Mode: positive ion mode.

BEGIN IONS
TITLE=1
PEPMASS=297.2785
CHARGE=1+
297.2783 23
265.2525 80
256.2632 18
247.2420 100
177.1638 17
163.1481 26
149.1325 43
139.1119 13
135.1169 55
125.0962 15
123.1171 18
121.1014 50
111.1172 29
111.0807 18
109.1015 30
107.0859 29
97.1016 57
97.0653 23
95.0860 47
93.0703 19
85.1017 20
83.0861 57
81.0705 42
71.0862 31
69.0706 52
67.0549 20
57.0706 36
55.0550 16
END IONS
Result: Ion C19H37O2+, likely [M+H]+ of C19H36O2; structure open. Likely class: Fatty Acyls. RT = 678 s.
Peaks:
55.0550 C4H7+
57.0706 C4H9+
67.0549 C5H7+
69.0706 C5H9+
71.0862 C5H11+
81.0705 C6H9+
83.0861 C6H11+
85.1017 C6H13+
93.0703 C7H9+
95.0860 C7H11+
97.0653 C6H9O+
97.1016 C7H13+
107.0859 C8H11+ (C11H26O2 lost)
109.1015 C8H13+ (C11H24O2 lost)
111.0807 C7H11O+ (C12H26O lost)
111.1172 C8H15+ (C11H22O2 lost)
121.1014 C9H13+ (C10H24O2 lost)
123.1171 C9H15+ (C10H22O2 lost)
125.0962 C8H13O+ (C11H24O lost)
135.1169 C10H15+ (C9H22O2 lost)
139.1119 C9H15O+ (C10H22O lost)
149.1325 C11H17+ (C8H20O2 lost)
163.1481 C12H19+ (C7H18O2 lost)
247.2420 C18H31+ (CH6O2 lost)
265.2525 C18H33O+ (CH4O lost)
297.2783 precursor

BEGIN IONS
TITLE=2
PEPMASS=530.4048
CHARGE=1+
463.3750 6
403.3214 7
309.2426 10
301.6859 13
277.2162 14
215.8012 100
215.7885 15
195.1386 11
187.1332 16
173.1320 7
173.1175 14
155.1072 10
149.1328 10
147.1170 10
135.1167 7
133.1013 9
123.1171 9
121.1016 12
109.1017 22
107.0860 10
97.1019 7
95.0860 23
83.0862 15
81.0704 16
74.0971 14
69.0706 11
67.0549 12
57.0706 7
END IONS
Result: Ion C29H56NO7+, likely [M+NH4]+ of C29H52O7; structure open. This scan alone may not settle the call. RT = 679 s.
Peaks:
57.0706 C4H9+
67.0549 C5H7+
69.0706 C5H9+
81.0704 C6H9+
83.0862 C6H11+
95.0860 C7H11+
97.1019 C7H13+
107.0860 C8H11+
109.1017 C8H13+
121.1016 C9H13+
123.1171 C9H15+
133.1013 C10H13+
135.1167 C10H15+
147.1170 C11H15+
149.1328 C11H17+
155.1072 C9H15O2+
173.1175 C9H17O3+
173.1320 C13H17+
187.1332 C10H19O3+
195.1386 C12H19O2+
277.2162 C18H29O2+
309.2426 C19H33O3+
403.3214 C26H43O3+ (C3H13NO4 lost)

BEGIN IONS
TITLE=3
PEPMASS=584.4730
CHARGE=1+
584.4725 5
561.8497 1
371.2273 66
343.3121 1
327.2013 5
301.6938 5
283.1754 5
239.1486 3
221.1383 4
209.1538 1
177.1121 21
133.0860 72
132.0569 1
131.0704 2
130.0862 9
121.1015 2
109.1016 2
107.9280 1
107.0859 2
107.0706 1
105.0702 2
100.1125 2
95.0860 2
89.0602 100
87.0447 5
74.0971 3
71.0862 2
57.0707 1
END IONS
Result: [M+NH4]+ of C30H62O9; a weak lead is CCCCCCCCCCCCCCOCCOCCOCCOCCOCCOCCOCCOCCO or something close to it. RT = 680 s.
Peaks:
87.0447 C4H7O2+
89.0602 C4H9O2+
133.0860 C6H13O3+
177.1121 C8H17O4+
221.1383 C10H21O5+
283.1754 C12H27O7+
327.2013 C14H31O8+
371.2273 C16H35O9+
584.4725 precursor
Chance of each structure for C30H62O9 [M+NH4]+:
CCCCCCCCCCCCCCOCCOCCOCCOCCOCCOCCOCCOCCO 0.58
other 0.42

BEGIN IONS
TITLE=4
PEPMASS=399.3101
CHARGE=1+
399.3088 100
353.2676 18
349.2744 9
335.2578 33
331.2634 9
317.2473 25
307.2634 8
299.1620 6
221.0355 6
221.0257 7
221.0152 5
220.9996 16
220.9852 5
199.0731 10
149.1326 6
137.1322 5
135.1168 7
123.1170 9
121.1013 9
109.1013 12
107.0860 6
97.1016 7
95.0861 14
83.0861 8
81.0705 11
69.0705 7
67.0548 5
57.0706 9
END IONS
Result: Fragments with one fitting formula: 149.1326 C11H17+, 135.1168 C10H15+, 123.1170 C9H15+, 121.1013 C9H13+, 109.1013 C8H13+, 107.0860 C8H11+, 97.1016 C7H13+, 95.0861 C7H11+, 83.0861 C6H11+, 81.0705 C6H9+. No formula scored well. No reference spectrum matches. RT = 680 s

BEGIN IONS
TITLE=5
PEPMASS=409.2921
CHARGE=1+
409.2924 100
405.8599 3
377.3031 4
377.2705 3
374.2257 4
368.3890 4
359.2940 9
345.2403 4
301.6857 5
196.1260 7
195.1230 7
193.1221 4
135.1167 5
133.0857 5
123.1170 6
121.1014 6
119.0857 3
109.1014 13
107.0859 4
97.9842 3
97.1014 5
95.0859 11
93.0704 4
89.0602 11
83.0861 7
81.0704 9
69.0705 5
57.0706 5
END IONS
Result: Best ion formula, uncertain: C22H42NaO5+. This scan alone may not settle the call. RT = 681 s.
Peaks:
57.0706 C4H9+
69.0705 C5H9+
81.0704 C6H9+
83.0861 C6H11+
93.0704 C7H9+
95.0859 C7H11+
97.1014 C7H13+
107.0859 C8H11+
109.1014 C8H13+
119.0857 C9H11+
121.1014 C9H13+
123.1170 C9H15+
135.1167 C10H15+
193.1221 C12H17O2+
195.1230 C8H19O5+
409.2924 precursor

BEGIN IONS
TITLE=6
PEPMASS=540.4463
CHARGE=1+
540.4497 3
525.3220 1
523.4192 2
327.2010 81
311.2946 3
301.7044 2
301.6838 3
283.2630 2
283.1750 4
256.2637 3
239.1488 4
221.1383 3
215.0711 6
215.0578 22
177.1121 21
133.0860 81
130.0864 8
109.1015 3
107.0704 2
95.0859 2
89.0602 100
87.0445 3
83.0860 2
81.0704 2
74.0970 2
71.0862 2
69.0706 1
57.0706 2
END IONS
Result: [M+NH4]+ of C28H58O8; a weak lead is CCCCCCCCCCCCCCOCCOCCOCCOCCOCCOCCOCCO or something close to it. RT = 681 s.
Peaks:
239.1488 C10H23O6+
283.1750 C12H27O7+
327.2010 C14H31O8+
540.4497 precursor
Chance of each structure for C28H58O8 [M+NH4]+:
CCCCCCCCCCCCCCOCCOCCOCCOCCOCCOCCOCCO 0.59
other 0.41

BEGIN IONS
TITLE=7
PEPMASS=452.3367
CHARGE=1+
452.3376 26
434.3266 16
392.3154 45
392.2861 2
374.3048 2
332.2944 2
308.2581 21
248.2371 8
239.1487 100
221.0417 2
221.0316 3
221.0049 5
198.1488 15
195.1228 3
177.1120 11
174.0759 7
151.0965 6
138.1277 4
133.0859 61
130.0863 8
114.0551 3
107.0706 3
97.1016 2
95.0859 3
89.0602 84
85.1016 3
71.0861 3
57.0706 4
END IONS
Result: Best ion formula, uncertain: C26H46NO5+. This scan alone may not settle the call. RT = 681 s.
Peaks:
57.0706 C4H9+
130.0863 C6H12NO2+
138.1277 C9H16N+
151.0965 C6H15O4+
174.0759 C7H12NO4+
198.1488 C11H20NO2+
248.2371 C17H30N+
308.2581 C19H34NO2+ (C7H12O3 lost)
434.3266 C26H44NO4+ (H2O lost)
452.3376 precursor

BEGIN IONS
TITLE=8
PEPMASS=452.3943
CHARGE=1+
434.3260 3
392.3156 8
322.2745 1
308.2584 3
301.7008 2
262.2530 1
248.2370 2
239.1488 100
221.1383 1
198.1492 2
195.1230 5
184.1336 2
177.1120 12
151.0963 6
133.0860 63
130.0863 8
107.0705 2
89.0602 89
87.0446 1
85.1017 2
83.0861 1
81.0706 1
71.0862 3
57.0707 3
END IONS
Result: Likely CCCCCCCCCCCCCCOCCOCCOCCOCCOCCO or a close isomer (C24H50O6, [M+NH4]+). RT = 682 s.
Peaks:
151.0963 C6H15O4+
195.1230 C8H19O5+
239.1488 C10H23O6+
Chance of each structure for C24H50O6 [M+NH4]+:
CCCCCCCCCCCCCCOCCOCCOCCOCCOCCO 0.74
other 0.26

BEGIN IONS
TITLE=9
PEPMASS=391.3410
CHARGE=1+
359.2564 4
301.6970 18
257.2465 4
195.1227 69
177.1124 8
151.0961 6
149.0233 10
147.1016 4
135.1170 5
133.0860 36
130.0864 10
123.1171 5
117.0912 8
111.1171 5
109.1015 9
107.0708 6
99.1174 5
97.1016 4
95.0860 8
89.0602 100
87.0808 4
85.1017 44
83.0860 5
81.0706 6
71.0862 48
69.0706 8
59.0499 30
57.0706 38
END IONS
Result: [M+H]+ of C22H46O5; a weak lead is 2-[2-[2-(2-tetradecoxyethoxy)ethoxy]ethoxy]ethanol, CCCCCCCCCCCCCCOCCOCCOCCOCCO or something close to it. RT = 683 s.
Peaks:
57.0706 C4H9+
59.0499 C3H7O+
69.0706 C5H9+
71.0862 C5H11+
81.0706 C6H9+
83.0860 C6H11+
85.1017 C6H13+
95.0860 C7H11+
97.1016 C7H13+
99.1174 C7H15+
107.0708 C4H11O3+
109.1015 C8H13+
111.1171 C8H15+
117.0912 C6H13O2+
123.1171 C9H15+
135.1170 C10H15+
147.1016 C7H15O3+
151.0961 C6H15O4+
195.1227 C8H19O5+ (C14H28 lost)
Chance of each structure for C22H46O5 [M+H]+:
2-[2-[2-(2-tetradecoxyethoxy)ethoxy]ethoxy]ethanol, CCCCCCCCCCCCCCOCCOCCOCCOCCO 0.61
other 0.39

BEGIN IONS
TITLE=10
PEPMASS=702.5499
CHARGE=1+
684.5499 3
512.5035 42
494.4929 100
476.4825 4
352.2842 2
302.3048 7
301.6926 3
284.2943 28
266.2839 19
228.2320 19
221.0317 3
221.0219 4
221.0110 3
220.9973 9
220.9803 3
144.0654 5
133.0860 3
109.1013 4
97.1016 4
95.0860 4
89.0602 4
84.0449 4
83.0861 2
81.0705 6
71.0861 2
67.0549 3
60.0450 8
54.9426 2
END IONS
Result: Ion C39H76NO9+, likely [M+H]+ of C39H75NO9; structure open. Likely class: Sphingolipids. RT = 684 s.
Peaks:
60.0450 C2H6NO+
81.0705 C6H9+
95.0860 C7H11+
144.0654 C6H10NO3+
228.2320 C14H30NO+
266.2839 C18H36N+
284.2943 C18H38NO+
476.4825 C32H62NO+
494.4929 C32H64NO2+
512.5035 C32H66NO3+ (C7H10O6 lost)

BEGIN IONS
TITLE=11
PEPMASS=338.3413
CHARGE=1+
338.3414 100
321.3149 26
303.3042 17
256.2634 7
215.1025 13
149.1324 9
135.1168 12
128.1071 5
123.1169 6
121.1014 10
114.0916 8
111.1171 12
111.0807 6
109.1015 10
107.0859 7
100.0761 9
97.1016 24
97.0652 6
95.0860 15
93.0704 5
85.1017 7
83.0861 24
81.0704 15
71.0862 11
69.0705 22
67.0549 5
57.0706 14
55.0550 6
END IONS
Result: A weak lead: FA 22:1 amide, C22H43NO, [M+H]+. RT = 684 s.
Peaks:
55.0550 C4H7+
57.0706 C4H9+
67.0549 C5H7+
69.0705 C5H9+
71.0862 C5H11+
81.0704 C6H9+
83.0861 C6H11+
85.1017 C6H13+
93.0704 C7H9+
95.0860 C7H11+
97.0652 C6H9O+
97.1016 C7H13+
100.0761 C5H10NO+
107.0859 C8H11+
109.1015 C8H13+
111.0807 C7H11O+
111.1171 C8H15+
114.0916 C6H12NO+
121.1014 C9H13+
123.1169 C9H15+
128.1071 C7H14NO+
135.1168 C10H15+
149.1324 C11H17+ (C11H27NO lost)
256.2634 C16H34NO+ (C6H10 lost)
303.3042 C22H39+ (H2O + NH3 lost)
321.3149 C22H41O+ (NH3 lost)
338.3414 precursor

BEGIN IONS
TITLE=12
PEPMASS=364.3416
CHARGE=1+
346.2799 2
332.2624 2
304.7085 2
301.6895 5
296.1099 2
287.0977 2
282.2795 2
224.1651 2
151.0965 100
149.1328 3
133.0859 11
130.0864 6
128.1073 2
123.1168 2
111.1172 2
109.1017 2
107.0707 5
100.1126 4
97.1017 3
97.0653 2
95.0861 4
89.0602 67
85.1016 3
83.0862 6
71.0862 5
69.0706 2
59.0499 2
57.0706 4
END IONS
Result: [M+NH4]+ of C20H42O4; a weak lead is 2-[2-(2-tetradecoxyethoxy)ethoxy]ethanol, CCCCCCCCCCCCCCOCCOCCOCCO or something close to it. Likely class: Organooxygen compounds. RT = 684 s.
Peaks:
57.0706 C4H9+
71.0862 C5H11+
83.0862 C6H11+
95.0861 C7H11+
107.0707 C4H11O3+
151.0965 C6H15O4+
Chance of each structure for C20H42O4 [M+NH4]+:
2-[2-(2-tetradecoxyethoxy)ethoxy]ethanol, CCCCCCCCCCCCCCOCCOCCOCCO 0.58
other 0.42

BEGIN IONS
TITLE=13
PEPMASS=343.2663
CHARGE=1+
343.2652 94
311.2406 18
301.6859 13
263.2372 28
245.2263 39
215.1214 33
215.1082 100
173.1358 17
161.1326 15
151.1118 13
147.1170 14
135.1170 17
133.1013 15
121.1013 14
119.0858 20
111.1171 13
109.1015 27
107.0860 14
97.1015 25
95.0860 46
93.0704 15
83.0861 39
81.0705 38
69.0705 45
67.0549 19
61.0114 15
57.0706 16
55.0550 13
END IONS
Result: Best ion formula, uncertain: C20H39O2S+. RT = 685 s.
Peaks:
55.0550 C4H7+
57.0706 C4H9+
61.0114 C2H5S+
67.0549 C5H7+
69.0705 C5H9+
81.0705 C6H9+
83.0861 C6H11+
93.0704 C7H9+
95.0860 C7H11+
97.1015 C7H13+
107.0860 C8H11+
109.1015 C8H13+
111.1171 C8H15+
119.0858 C9H11+
121.1013 C9H13+
133.1013 C10H13+
135.1170 C10H15+
147.1170 C11H15+ (C9H24O2S lost)
151.1118 C10H15O+ (C10H24OS lost)
161.1326 C12H17+ (C8H22O2S lost)
173.1358 C10H21S+ (C10H18O2 lost)
245.2263 C18H29+ (C2H10O2S lost)
263.2372 C18H31O+ (C2H8OS lost)
311.2406 C19H35OS+ (CH4O lost)
343.2652 precursor

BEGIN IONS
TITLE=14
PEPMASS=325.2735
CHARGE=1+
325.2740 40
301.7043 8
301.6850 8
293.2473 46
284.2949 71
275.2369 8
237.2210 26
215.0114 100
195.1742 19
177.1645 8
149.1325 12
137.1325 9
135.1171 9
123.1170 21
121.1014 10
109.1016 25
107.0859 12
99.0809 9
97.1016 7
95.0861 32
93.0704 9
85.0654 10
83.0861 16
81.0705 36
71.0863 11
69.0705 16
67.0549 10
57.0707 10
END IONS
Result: Composition C20H37O3+; not identified further. RT = 686 s.
Peaks:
57.0707 C4H9+
67.0549 C5H7+
69.0705 C5H9+
71.0863 C5H11+
81.0705 C6H9+
83.0861 C6H11+
85.0654 C5H9O+
93.0704 C7H9+
95.0861 C7H11+
97.1016 C7H13+
99.0809 C6H11O+
107.0859 C8H11+
109.1016 C8H13+
121.1014 C9H13+
123.1170 C9H15+
135.1171 C10H15+ (C10H22O3 lost)
137.1325 C10H17+ (C10H20O3 lost)
149.1325 C11H17+ (C9H20O3 lost)
177.1645 C13H21+ (C7H16O3 lost)
195.1742 C13H23O+ (C7H14O2 lost)
237.2210 C16H29O+ (C4H8O2 lost)
275.2369 C19H31O+ (CH6O2 lost)
293.2473 C19H33O2+ (CH4O lost)
325.2740 precursor

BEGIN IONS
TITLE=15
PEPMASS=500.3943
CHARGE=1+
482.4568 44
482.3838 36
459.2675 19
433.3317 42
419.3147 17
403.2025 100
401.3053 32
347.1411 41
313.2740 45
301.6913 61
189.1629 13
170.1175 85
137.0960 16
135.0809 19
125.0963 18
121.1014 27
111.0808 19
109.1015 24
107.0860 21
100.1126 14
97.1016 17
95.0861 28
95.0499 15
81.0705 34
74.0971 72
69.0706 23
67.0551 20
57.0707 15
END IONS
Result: Ion C28H54NO6+, likely [M+H]+ of C28H53NO6; structure open. This scan alone may not settle the call. RT = 687 s.
Peaks:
57.0707 C4H9+
67.0551 C5H7+
69.0706 C5H9+
74.0971 C4H12N+
81.0705 C6H9+
95.0499 C6H7O+
95.0861 C7H11+
97.1016 C7H13+
100.1126 C6H14N+
107.0860 C8H11+
109.1015 C8H13+
111.0808 C7H11O+
121.1014 C9H13+
125.0963 C8H13O+
135.0809 C9H11O+
137.0960 C9H13O+
170.1175 C9H16NO2+
313.2740 C19H37O3+ (C9H17NO3 lost)
401.3053 C26H41O3+ (C2H13NO3 lost)
433.3317 C27H45O4+ (CH9NO2 lost)
482.3838 C28H52NO5+ (H2O lost)

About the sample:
Organism listed for the study: Synechococcus and Environmental
MS platform: Q-Exactive HF
Preparation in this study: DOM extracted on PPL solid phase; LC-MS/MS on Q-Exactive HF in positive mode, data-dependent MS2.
Method: Q-Exactive HF, positive mode, MS2
Title: InterLab DOM Comparison Lab 8 - Raw and mzML files
